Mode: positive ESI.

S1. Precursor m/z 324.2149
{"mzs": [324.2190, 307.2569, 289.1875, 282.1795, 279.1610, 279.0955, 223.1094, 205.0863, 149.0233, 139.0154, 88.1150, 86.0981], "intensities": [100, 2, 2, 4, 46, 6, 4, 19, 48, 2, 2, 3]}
Best ion formula, uncertain: C18H30NO4+. This scan alone may not settle the call. Observed at 4.3 min.

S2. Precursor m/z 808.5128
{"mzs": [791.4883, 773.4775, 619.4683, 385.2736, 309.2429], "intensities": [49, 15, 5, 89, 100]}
Losses from the precursor: NH3 to 791.4883, H2O + NH3 to 773.4775. Assigned ions: 791.4883 C44H72O10P+, 773.4775 C44H70O9P+, 619.4683 C34H68O7P+, 309.2429 C19H33O3+. Best ion formula, uncertain: C44H75NO10P+. Observed at 4.4 min.

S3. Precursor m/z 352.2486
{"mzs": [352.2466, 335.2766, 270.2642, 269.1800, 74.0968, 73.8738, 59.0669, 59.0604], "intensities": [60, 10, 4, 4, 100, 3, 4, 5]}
Composition C20H34NO4+; not identified further. This scan alone may not settle the call. Confidence 0.95. Observed at 4.6 min.

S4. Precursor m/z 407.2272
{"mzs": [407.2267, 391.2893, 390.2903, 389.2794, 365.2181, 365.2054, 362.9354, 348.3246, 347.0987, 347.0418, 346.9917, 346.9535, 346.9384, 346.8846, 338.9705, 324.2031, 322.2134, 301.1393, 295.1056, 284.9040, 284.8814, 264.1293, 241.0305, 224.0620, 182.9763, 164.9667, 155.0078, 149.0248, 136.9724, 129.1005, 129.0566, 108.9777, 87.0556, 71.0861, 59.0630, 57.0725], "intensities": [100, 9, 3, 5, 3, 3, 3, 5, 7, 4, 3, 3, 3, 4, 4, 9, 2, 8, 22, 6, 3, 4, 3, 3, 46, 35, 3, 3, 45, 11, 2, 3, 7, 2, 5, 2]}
Low-mass fragments fit 87.0556 C3H7N2O+, 71.0861 C5H11+. Observed at 4.0 min.

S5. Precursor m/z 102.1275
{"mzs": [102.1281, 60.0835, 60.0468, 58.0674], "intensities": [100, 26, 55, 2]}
Best ion formula, uncertain: C6H16N+. Observed at 4.3 min.

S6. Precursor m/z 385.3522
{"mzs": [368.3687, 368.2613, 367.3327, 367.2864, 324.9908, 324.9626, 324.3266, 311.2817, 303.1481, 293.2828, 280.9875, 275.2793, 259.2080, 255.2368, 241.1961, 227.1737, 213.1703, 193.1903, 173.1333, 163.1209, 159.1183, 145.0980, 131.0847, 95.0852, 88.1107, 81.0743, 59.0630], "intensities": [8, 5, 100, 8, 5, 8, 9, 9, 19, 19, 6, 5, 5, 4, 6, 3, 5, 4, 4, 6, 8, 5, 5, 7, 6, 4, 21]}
Low-mass fragments fit 131.0847 C10H11+, 95.0852 C7H11+. Observed at 3.9 min.

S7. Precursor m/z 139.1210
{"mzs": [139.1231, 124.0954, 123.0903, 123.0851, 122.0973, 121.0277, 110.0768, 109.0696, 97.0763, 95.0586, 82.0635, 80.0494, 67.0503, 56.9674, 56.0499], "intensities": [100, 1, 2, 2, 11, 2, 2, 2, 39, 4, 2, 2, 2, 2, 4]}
Low-mass fragments fit 80.0494 C5H6N+. Observed at 4.6 min.

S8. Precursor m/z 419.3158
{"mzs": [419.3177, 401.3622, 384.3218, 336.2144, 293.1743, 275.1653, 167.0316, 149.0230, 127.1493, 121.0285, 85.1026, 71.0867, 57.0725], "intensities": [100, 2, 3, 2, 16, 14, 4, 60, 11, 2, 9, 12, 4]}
Best ion formula, uncertain: C26H43O4+. The call may need more than this one scan. Confidence 0.57. Observed at 4.5 min.
Candidates for C26H42O4 [M+H]+, with the chance of each: Diisononyl phthalate, CC(C)CCCCCCOC(=O)c1ccccc1C(=O)OCCCCCCC(C)C: 0.18; Bis(3,5,5-trimethylhexyl) phthalate, CC(CCOC(=O)c1ccccc1C(=O)OCCC(C)CC(C)(C)C)CC(C)(C)C: 0.03; none of these: 0.79

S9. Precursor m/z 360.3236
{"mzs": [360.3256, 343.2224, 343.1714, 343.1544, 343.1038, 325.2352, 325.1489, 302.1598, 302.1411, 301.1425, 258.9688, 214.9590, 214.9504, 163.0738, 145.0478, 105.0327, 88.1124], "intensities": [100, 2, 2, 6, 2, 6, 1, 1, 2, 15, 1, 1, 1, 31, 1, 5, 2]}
Composition C22H43NNaO+; not identified further. Another ion of the same compound would help confirm this. Observed at 4.6 min.

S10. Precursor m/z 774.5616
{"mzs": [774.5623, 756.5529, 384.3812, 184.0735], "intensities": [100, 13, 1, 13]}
Losses from the precursor: H2O to 756.5529. Best ion formula, uncertain: C42H81NO9P+. Confidence 0.53. Observed at 4.5 min.

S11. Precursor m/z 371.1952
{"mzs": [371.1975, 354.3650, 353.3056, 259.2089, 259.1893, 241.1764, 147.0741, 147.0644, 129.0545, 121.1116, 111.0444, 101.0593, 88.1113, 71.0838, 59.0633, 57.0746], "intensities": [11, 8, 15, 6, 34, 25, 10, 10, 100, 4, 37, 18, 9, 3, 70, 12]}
Low-mass fragments fit 111.0444 C6H7O2+, 88.1113 C5H14N+. Observed at 4.6 min.

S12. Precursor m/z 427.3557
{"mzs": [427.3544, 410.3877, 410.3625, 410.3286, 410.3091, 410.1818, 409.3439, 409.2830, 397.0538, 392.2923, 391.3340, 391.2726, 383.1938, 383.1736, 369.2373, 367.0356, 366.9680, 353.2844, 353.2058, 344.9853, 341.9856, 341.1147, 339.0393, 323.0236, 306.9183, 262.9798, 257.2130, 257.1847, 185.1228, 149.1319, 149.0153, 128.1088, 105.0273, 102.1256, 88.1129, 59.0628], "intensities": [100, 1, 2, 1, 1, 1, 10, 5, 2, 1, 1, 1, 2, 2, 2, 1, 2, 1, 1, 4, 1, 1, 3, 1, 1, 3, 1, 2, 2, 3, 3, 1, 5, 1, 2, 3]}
Losses from the precursor: NH3 to 410.3286, H2O to 409.3439, 2 H2O to 391.3340. Low-mass fragments fit 149.1319 C11H17+, 88.1129 C5H14N+. Observed at 4.3 min.

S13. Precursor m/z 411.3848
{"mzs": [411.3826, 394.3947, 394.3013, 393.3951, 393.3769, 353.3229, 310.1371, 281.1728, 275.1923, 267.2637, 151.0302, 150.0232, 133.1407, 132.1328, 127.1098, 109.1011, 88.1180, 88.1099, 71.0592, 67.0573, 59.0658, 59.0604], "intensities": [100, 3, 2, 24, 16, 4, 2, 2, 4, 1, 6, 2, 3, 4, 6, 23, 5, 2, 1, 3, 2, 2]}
Best ion formula, uncertain: C26H51O3+. This scan alone may not settle the call. Observed at 4.6 min.

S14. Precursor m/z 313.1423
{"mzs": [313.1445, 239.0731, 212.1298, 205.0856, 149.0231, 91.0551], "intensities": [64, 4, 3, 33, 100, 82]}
Likely Benzyl butyl phthalate, CCCCOC(=O)c1ccccc1C(=O)OCc1ccccc1 or a close isomer (C19H20O4, [M+H]+). Confidence 0.81. Observed at 4.3 min.
Candidates for C19H20O4 [M+H]+, with the chance of each: Benzyl butyl phthalate, CCCCOC(=O)c1ccccc1C(=O)OCc1ccccc1: 0.45; none of these: 0.55

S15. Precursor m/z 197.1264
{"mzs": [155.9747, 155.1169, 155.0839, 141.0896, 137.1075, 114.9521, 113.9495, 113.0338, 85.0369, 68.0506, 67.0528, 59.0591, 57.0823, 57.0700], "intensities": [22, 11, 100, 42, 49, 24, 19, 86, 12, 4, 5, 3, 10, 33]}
Losses from the precursor: C2H2O to 155.1169. Low-mass fragments fit 113.0338 C4H5N2O2+, 57.0700 C4H9+. Observed at 4.6 min.

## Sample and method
Source: Homo sapiens
Material: HuH-7_Lok liver cell line cells
Strain: HuH-7_Lok
Dose: 200 µM oleate for 24 h
Treatment: BSA-oleate
Genotype: PPP1R3B knockdown (shRNA)
Medium: delipidated serum DMEM
Data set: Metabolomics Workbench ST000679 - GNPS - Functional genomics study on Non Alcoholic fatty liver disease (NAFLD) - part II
Keywords: Metabolomics Workbench, ST000679, MS analysis
Repository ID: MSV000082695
